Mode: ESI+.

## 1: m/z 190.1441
Dominant, 50-100% | 190.142 [precursor]
Major, 20-50% | 172.133 [C9H18NO2+ (loss of H2O)]
Minor, 5-20% | 130.100; 130.123 [C7H16NO+ (loss of C2H4O2)]; 137.093; 154.123 [C9H16NO+ (loss of 2 H2O)]; 172.110; 173.113; 182.020
Trace, 0-5% | 171.093
Ion formula probably C9H20NO3+. Estimated probability 0.86. Retention time: 122 s.

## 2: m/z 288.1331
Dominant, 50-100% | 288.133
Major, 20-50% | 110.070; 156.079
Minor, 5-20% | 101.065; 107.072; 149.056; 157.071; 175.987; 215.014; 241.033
Ion formula C15H18N3O3+; adduct and structure open. This scan alone may not settle the call. Retention time: 123 s.

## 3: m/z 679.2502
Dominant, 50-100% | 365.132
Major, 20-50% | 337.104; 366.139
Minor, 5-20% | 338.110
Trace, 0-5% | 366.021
Ion formula probably C35H35N8O5S+. This scan alone may not settle the call. Estimated probability 0.62. Retention time: 123 s.
Ranked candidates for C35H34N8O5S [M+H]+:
- 0.21 [C-]#[N+]C(=Cc1cc2c(s1)-c1ccc(N(C)CCOC(=O)NCc3ccc(COc4nc(N)nc5nc[nH]c45)cc3)cc1C2(C)C)C(=O)OC
- 0.06 COC(=O)C(C#N)=Cc1cc2c(s1)-c1ccc(N(C)CCOC(=O)NCc3ccc(COc4nc(N)nc5nc[nH]c45)cc3)cc1C2(C)C
- 0.73 none of these

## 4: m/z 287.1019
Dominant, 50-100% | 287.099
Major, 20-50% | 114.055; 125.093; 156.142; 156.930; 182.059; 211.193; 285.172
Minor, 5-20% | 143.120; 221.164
Ion formula probably C13H16N2NaO4+. Another ion of the same compound would help confirm this. Some main peaks are unassigned, so the spectrum may be mixed. Retention time: 126 s.

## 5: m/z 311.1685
Dominant, 50-100% | 311.168
Minor, 5-20% | 110.071 [C5H8N3+]; 156.051; 156.077 [C6H10N3O2+ (loss of C8H13NO2)]; 224.065 [C9H10N3O4+ (loss of C5H13N)]
Trace, 0-5% | 104.071 [C4H10NO2+]; 178.050 [C9H8NO3+ (loss of C5H15N3O)]; 225.065; 265.168 [C13H21N4O2+ (loss of CH2O2)]; 293.170
Likely formula C14H22N4O4 ([M+H]+, ion C14H23N4O4+). This scan alone may not settle the call. Estimated probability 0.73. Retention time: 127 s.

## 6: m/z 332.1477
Dominant, 50-100% | 149.059 [C9H9O2+ (loss of C9H13NO3)]
Minor, 5-20% | 106.025; 123.079; 150.063; 158.040; 167.068; 174.083; 231.059; 243.109; 265.059
Ion formula probably C18H22NO5+. Estimated probability 0.58. Retention time: 127 s.

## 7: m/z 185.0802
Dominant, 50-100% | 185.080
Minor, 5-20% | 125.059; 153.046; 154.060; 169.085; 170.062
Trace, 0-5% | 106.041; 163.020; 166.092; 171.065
Ion formula C9H13O4+; adduct and structure open. This scan alone may not settle the call. Retention time: 131 s.

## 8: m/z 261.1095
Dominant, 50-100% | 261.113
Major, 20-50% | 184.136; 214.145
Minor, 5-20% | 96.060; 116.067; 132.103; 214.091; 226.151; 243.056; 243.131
Ion formula probably C13H18NaO4+. Another ion of the same compound would help confirm this. Some main peaks are unassigned, so the spectrum may be mixed. Retention time: 133 s.

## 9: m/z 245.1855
Dominant, 50-100% | 245.184 [precursor]
Minor, 5-20% | 86.097 [C5H12N+ (loss of C7H13NO3)]; 182.153 [C11H20NO+ (loss of CH5NO2)]
Trace, 0-5% | 84.083 [C5H10N+ (loss of C7H15NO3)]; 85.045; 100.100; 130.089; 198.109; 208.110; 242.194
Ion formula C12H25N2O3+; adduct and structure open. This scan alone may not settle the call. Estimated probability 0.96. Retention time: 134 s.

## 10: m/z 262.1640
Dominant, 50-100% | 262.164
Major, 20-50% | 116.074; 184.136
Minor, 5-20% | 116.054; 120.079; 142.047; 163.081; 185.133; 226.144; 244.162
Ion formula C12H24NO5+; adduct and structure open. This scan alone may not settle the call. Retention time: 134 s.

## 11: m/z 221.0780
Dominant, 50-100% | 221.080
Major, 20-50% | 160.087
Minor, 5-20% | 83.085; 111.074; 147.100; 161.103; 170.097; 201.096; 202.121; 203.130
Ion formula probably C10H14NaO4+. Another ion of the same compound would help confirm this. Retention time: 135 s.

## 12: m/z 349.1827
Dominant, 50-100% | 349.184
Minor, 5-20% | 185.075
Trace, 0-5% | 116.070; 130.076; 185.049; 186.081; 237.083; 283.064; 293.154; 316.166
Ion formula probably C14H30NaO8+. Another ion of the same compound would help confirm this. Retention time: 135 s.

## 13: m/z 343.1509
Dominant, 50-100% | 163.075 [C10H11O2+ (loss of C10H12O3)]
Major, 20-50% | 327.194
Minor, 5-20% | 105.033 [C7H5O+]; 110.070; 163.039 [C9H7O3+ (loss of C11H16O2)]; 164.081
Trace, 0-5% | 165.024; 221.113; 223.127; 328.184
Tentatively Di(propylene glycol) dibenzoate, CC(COCC(C)OC(=O)c1ccccc1)OC(=O)c1ccccc1 (C20H22O5, [M+H]+). Estimated probability 0.52. Retention time: 137 s.
Ranked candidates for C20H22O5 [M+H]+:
- 0.52 Di(propylene glycol) dibenzoate, CC(COCC(C)OC(=O)c1ccccc1)OC(=O)c1ccccc1
- 0.11 2-(2-benzoyloxypropoxy)propyl benzoate, CC(COC(=O)c1ccccc1)OCC(C)OC(=O)c1ccccc1
- 0.06 3-(3-benzoyloxypropoxy)propyl benzoate, O=C(OCCCOCCCOC(=O)c1ccccc1)c1ccccc1
- 0.31 none of these

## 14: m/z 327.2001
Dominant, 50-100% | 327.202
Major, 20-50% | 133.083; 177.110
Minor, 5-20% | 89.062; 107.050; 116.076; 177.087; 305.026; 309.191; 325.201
Ion formula probably C14H31O8+. Retention time: 137 s.

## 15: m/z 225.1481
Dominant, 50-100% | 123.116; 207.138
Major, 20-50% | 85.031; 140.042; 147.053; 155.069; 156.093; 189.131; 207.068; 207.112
Precursor loses H2O to 207.138. Retention time: 141 s.

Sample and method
Sample origin: Homo sapiens
MS platform: maXis
Material: skin swab
Method: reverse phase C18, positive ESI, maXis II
Treatment: decomposition of donor body outdoors
Extract: 80% methanol
Clinical group: deceased
Title: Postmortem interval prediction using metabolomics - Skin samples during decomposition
